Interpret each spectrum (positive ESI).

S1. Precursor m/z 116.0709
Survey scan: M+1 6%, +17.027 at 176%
70.065 [100.0] "C4H8N+ loss of CH2O2" / 71.068 [4.1] / 116.071 [8.8] "C5H10NO2+ (precursor)"
Interpretation: Tentatively Proline, O=C(O)C1CCCN1 (C5H9NO2, [M+H]+). Class: Carboxylic acids and derivatives. Retention time: 16.5 min. Energy setting: 20.
Structure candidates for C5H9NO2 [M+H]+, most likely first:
  Proline, O=C(O)C1CCCN1, p=0.62
  not listed, p=0.38

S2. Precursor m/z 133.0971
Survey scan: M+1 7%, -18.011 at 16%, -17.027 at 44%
70.065 [100.0] "C4H8N+ loss of CH5NO2" / 116.071 [23.7] "C5H10NO2+ loss of NH3"
Interpretation: Tentatively Ornithine, NCCCC(N)C(=O)O (C5H12N2O2, [M+H]+). Class: Carboxylic acids and derivatives. Retention time: 16.3 min. Energy setting: 20.
Structure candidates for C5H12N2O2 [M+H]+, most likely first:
  Ornithine, NCCCC(N)C(=O)O, p=0.67
  not listed, p=0.33

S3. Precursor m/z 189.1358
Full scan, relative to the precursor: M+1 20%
84.081 [100.0] "C5H10N+" / 144.113 [70.9] "C6H14N3O+ loss of CH3NO" / 189.134 [43.1] "C7H17N4O2+ (precursor)"
Interpretation: Composition C7H17N4O2+; not identified further. Class: Carboxylic acids and derivatives. Retention time: 16.5 min. Energy setting: 20.

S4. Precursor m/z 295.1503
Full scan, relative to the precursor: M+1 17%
70.065 [100.0] "C4H8N+" / 116.071 [86.0] "C5H10NO2+" / 295.150 [80.8] "C11H23N2O7+ (precursor)"
Interpretation: Likely formula C11H22N2O7 ([M+H]+, ion C11H23N2O7+). A better scan would help confirm this. Retention time: 15.9 min. Energy setting: 20.

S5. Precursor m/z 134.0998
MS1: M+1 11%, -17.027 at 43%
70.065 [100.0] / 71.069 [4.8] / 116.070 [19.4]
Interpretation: Tentatively Ornithine, NCCCC(N)C(=O)O (C5H12N2O2, [M+H]+). Class: Carboxylic acids and derivatives. What was isolated is the M+1 isotope of that ion. Retention time: 16.8 min. Energy setting: 20.

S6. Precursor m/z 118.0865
70.065 [100.0] "C4H8N+ loss of CH4O2" / 71.069 [25.7] / 118.086 [59.5] "C5H12NO2+ (precursor)"
Interpretation: Composition C5H12NO2+; not identified further. A better scan would help confirm this. Retention time: 16.8 min. Energy setting: 20.

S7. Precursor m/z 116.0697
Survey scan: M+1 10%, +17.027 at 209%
70.065 [100.0] "C4H8N+ loss of CH2O2" / 71.068 [5.3] / 116.070 [16.4] "C5H10NO2+ (precursor)"
Interpretation: Tentatively Proline, O=C(O)C1CCCN1 (C5H9NO2, [M+H]+). Class: Carboxylic acids and derivatives. Retention time: 16.5 min. Energy setting: 20.
Structure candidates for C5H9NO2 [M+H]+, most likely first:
  Proline, O=C(O)C1CCCN1, p=0.62
  not listed, p=0.38

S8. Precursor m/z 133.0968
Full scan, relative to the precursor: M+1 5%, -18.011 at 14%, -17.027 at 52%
70.065 [100.0] "C4H8N+ loss of CH5NO2" / 71.068 [4.9] / 116.071 [18.5] "C5H10NO2+ loss of NH3"
Interpretation: Tentatively Ornithine, NCCCC(N)C(=O)O (C5H12N2O2, [M+H]+). Class: Carboxylic acids and derivatives. Retention time: 16.4 min. Energy setting: 20.
Structure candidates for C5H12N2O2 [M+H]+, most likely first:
  Ornithine, NCCCC(N)C(=O)O, p=0.67
  not listed, p=0.33

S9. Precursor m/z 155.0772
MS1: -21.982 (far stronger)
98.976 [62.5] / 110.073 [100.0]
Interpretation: Composition C5H12N2NaO2+; not identified further. This ion alone may not settle the call. Some main peaks are unassigned, so the spectrum may be mixed. Retention time: 16.5 min. Energy setting: 20.

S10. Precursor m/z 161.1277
84.081 [100.0] "C5H10N+ loss of C2H7NO2" / 130.087 [27.1] "C6H12NO2+ loss of CH5N"
Interpretation: Composition C7H17N2O2+; not identified further. Class: Carboxylic acids and derivatives. Retention time: 16.1 min. Energy setting: 20.

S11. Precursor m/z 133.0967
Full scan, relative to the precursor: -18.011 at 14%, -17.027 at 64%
70.065 [100.0] "C4H8N+ loss of CH5NO2" / 116.070 [11.5] "C5H10NO2+ loss of NH3"
Interpretation: Likely Ornithine, NCCCC(N)C(=O)O (C5H12N2O2, [M+H]+). Class: Carboxylic acids and derivatives. Retention time: 16.3 min. Energy setting: 20.
Structure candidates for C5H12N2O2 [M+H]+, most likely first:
  Ornithine, NCCCC(N)C(=O)O, p=0.83
  not listed, p=0.17

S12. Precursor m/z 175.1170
70.065 [100.0] "C4H8N+" / 118.088 [29.3] "C5H12NO2+ loss of CH3N3"
Interpretation: Tentatively Arginine, NC(N)=NCCCC(N)C(=O)O (C6H14N4O2, [M+H]+). Class: Carboxylic acids and derivatives. A better scan would help confirm this. Retention time: 16.7 min. Energy setting: 20.
Structure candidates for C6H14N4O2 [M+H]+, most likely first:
  Arginine, NC(N)=NCCCC(N)C(=O)O, p=0.57
  not listed, p=0.43

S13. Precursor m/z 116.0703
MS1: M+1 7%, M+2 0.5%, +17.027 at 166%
70.065 [100.0] "C4H8N+ loss of CH2O2" / 71.068 [6.7] / 116.070 [10.3] "C5H10NO2+ (precursor)"
Interpretation: Tentatively Proline, O=C(O)C1CCCN1 (C5H9NO2, [M+H]+). Class: Carboxylic acids and derivatives. Retention time: 16.5 min. Energy setting: 20.
Structure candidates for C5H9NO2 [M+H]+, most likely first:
  Proline, O=C(O)C1CCCN1, p=0.62
  not listed, p=0.38

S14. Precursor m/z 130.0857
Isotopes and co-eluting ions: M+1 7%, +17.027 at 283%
70.065 [10.8] "C4H8N+ loss of C2H4O2" / 84.081 [100.0] "C5H10N+ loss of CH2O2" / 130.086 [15.8] "C6H12NO2+ (precursor)"
Interpretation: Likely formula C6H11NO2 ([M+H]+, ion C6H12NO2+). Class: Carboxylic acids and derivatives. Retention time: 16.0 min. Energy setting: 20.

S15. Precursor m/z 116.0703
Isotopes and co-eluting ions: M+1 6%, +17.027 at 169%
70.065 [100.0] "C4H8N+ loss of CH2O2" / 71.069 [5.5] / 116.070 [13.3] "C5H10NO2+ (precursor)"
Interpretation: Tentatively Proline, O=C(O)C1CCCN1 (C5H9NO2, [M+H]+). Class: Carboxylic acids and derivatives. Retention time: 16.5 min. Energy setting: 20.
Structure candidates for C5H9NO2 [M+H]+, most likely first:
  Proline, O=C(O)C1CCCN1, p=0.62
  not listed, p=0.38

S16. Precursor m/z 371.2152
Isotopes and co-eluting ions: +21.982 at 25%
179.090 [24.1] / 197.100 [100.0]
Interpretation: Composition C12H28N8NaO4+; not identified further. Class: Carboxylic acids and derivatives. Retention time: 17.0 min. Energy setting: 20.

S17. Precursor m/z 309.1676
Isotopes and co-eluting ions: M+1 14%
84.081 [85.7] "C5H10N+" / 128.070 [67.5] "C6H10NO2+" / 130.086 [51.7] "C6H12NO2+" / 147.112 [18.3] "C6H15N2O2+" / 225.123 [36.3] "C11H17N2O3+ loss of CH8O4" / 273.144 [68.2] "C12H21N2O5+ loss of 2 H2O" / 291.157 [29.6] "C12H23N2O6+ loss of H2O" / 309.165 [100.0] "C12H25N2O7+ (precursor)"
Interpretation: [M+H]+ of C12H24N2O7; a weak lead is fructosyl-lysine, NC(CCCCNCC(=O)C(O)C(O)C(O)CO)C(=O)O or something close to it. Retention time: 15.7 min. Energy setting: 20.
Structure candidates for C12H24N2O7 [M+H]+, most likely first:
  fructosyl-lysine, NC(CCCCNCC(=O)C(O)C(O)C(O)CO)C(=O)O, p=0.38
  NCCCCC(NCC1(O)OCC(O)C(O)C1O)C(=O)O, p=0.04
  NC(CCCCNCC1(O)OCC(O)C(O)C1O)C(=O)O, p=0.03
  not listed, p=0.55

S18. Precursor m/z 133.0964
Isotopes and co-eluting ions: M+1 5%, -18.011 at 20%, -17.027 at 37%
70.065 [100.0] "C4H8N+ loss of CH5NO2" / 85.083 [6.9] / 116.071 [29.1] "C5H10NO2+ loss of NH3"
Interpretation: Tentatively Ornithine, NCCCC(N)C(=O)O (C5H12N2O2, [M+H]+). Retention time: 16.3 min. Energy setting: 20.
Structure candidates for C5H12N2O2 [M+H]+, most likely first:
  Ornithine, NCCCC(N)C(=O)O, p=0.67
  not listed, p=0.33

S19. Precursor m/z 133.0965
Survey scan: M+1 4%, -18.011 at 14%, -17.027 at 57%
70.065 [100.0] "C4H8N+ loss of CH5NO2" / 116.071 [11.8] "C5H10NO2+ loss of NH3"
Interpretation: Tentatively Ornithine, NCCCC(N)C(=O)O (C5H12N2O2, [M+H]+). Class: Carboxylic acids and derivatives. Retention time: 16.4 min. Energy setting: 20.
Structure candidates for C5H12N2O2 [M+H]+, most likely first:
  Ornithine, NCCCC(N)C(=O)O, p=0.67
  not listed, p=0.33

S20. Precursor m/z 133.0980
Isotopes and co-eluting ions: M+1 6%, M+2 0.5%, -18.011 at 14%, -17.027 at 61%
70.065 [100.0] "C4H8N+ loss of CH5NO2" / 71.069 [4.4] / 116.071 [18.4] "C5H10NO2+ loss of NH3"
Interpretation: Tentatively Ornithine, NCCCC(N)C(=O)O (C5H12N2O2, [M+H]+). Class: Carboxylic acids and derivatives. Retention time: 16.6 min. Energy setting: 20.
Structure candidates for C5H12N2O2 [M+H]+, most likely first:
  Ornithine, NCCCC(N)C(=O)O, p=0.67
  not listed, p=0.33

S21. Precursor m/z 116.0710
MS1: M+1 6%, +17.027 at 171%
70.065 [100.0] "C4H8N+ loss of CH2O2" / 71.068 [6.1] / 116.070 [10.9] "C5H10NO2+ (precursor)"
Interpretation: Tentatively Proline, O=C(O)C1CCCN1 (C5H9NO2, [M+H]+). Class: Carboxylic acids and derivatives. Retention time: 16.6 min. Energy setting: 20.
Structure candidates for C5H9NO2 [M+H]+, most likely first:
  Proline, O=C(O)C1CCCN1, p=0.62
  not listed, p=0.38

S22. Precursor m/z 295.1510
70.065 [93.2] "C4H8N+" / 84.081 [16.8] "C5H10N+" / 116.071 [100.0] "C5H10NO2+" / 130.086 [16.1] "C6H12NO2+" / 144.064 [13.1] "C6H10NO3+" / 147.112 [53.8] "C6H15N2O2+" / 242.101 [10.5] "C11H16NO5+ loss of 2 H2O + NH3" / 259.127 [53.9] "C11H19N2O5+ loss of 2 H2O" / 277.139 [36.1] "C11H21N2O6+ loss of H2O" / 295.149 [91.4] "C11H23N2O7+ (precursor)"
Interpretation: Ion formula probably C11H23N2O7+. Retention time: 16.0 min. Energy setting: 20.

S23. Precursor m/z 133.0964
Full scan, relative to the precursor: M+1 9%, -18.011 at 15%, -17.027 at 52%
70.065 [100.0] "C4H8N+ loss of CH5NO2" / 116.070 [14.6] "C5H10NO2+ loss of NH3"
Interpretation: Tentatively Ornithine, NCCCC(N)C(=O)O (C5H12N2O2, [M+H]+). Class: Carboxylic acids and derivatives. A better scan would help confirm this. Retention time: 16.4 min. Energy setting: 20.
Structure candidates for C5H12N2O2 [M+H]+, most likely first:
  Ornithine, NCCCC(N)C(=O)O, p=0.62
  not listed, p=0.38

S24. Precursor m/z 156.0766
98.975 [24.9] / 110.071 [100.0] "C5H8N3+ loss of CH2O2"
Interpretation: Tentatively histidine, NC(Cc1c[nH]cn1)C(=O)O (C6H9N3O2, [M+H]+). Class: Carboxylic acids and derivatives. Retention time: 16.3 min. Energy setting: 20.
Structure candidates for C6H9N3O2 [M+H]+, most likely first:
  histidine, NC(Cc1c[nH]cn1)C(=O)O, p=0.69
  not listed, p=0.31

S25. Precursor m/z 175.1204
70.065 [100.0] "C4H8N+" / 116.070 [55.6] "C5H10NO2+ loss of CH5N3"
Interpretation: Likely Arginine, NC(N)=NCCCC(N)C(=O)O (C6H14N4O2, [M+H]+). Retention time: 16.7 min. Energy setting: 20.
Structure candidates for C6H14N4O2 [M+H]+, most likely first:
  Arginine, NC(N)=NCCCC(N)C(=O)O, p=0.78
  not listed, p=0.22

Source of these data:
Organism or sample type: Homo sapiens
Acquired on: Bruker Impact II QqTOF
Preparation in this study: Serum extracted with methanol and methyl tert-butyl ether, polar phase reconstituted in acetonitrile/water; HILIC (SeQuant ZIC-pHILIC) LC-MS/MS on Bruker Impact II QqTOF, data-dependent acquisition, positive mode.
Material: serum
Method: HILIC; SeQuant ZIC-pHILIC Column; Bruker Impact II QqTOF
Clinical group: decompensated NAFLD-related cirrhosis
This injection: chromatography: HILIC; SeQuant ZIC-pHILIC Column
Title: Cirrhosis-related metabolomics study
